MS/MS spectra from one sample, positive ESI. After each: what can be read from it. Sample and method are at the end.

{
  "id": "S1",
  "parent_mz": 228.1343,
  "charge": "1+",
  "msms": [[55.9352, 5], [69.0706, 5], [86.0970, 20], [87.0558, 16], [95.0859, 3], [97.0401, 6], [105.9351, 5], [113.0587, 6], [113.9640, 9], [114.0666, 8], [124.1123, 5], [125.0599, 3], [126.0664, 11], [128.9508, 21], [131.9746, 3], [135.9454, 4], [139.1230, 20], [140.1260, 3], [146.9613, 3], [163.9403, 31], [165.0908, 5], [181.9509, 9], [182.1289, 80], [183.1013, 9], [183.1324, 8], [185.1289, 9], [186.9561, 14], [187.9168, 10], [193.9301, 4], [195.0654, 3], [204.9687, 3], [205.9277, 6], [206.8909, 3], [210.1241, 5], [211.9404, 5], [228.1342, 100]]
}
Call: Likely formula C10H17N3O3 ([M+H]+, ion C10H18N3O3+). Likely class: Carboxylic acids and derivatives. A better scan would help confirm this. It comes off at 1.7 min.
Peak formulas, by exact mass: m/z 228.1342 C10H18N3O3+ precursor; m/z 210.1241 C10H16N3O2+; m/z 185.1289 C9H17N2O2+; m/z 182.1289 C9H16N3O+; m/z 139.1230 C8H15N2+; m/z 126.0664 C5H8N3O+; m/z 125.0599 C7H9O2+; m/z 124.1123 C8H14N+; m/z 114.0666 C4H8N3O+; m/z 97.0401 C4H5N2O+; m/z 87.0558 C3H7N2O+; m/z 86.0970 C5H12N+; m/z 69.0706 C5H9+

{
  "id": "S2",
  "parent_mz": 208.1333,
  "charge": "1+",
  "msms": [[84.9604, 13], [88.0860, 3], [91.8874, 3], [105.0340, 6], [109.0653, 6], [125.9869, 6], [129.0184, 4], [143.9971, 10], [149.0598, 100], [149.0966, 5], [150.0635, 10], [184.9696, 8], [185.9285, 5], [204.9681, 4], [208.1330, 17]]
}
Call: Likely Benzoylcholine, C[N+](C)(C)CCOC(=O)c1ccccc1 (C12H18NO2, [M]+). It comes off at 1.7 min.
Structure candidates for C12H18NO2 [M]+, most likely first: 81% Benzoylcholine, C[N+](C)(C)CCOC(=O)c1ccccc1; 19% not listed
Peak formulas, by exact mass: m/z 208.1330 C12H18NO2+ precursor; m/z 149.0966 C10H13O+; m/z 149.0598 C9H9O2+; m/z 109.0653 C7H9O+; m/z 105.0340 C7H5O+ benzoyl

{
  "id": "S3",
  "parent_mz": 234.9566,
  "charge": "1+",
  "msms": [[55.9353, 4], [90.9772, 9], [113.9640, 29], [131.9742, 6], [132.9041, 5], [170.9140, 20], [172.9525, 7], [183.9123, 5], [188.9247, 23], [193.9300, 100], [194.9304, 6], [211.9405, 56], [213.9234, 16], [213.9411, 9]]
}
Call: Reads as inorganic or metal-containing ion. It comes off at 1.7 min.

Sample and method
Organism: Homo sapiens
MS platform: Q Exactive
Study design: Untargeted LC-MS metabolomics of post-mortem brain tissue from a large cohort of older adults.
This injection: material: brain tissue
Dataset: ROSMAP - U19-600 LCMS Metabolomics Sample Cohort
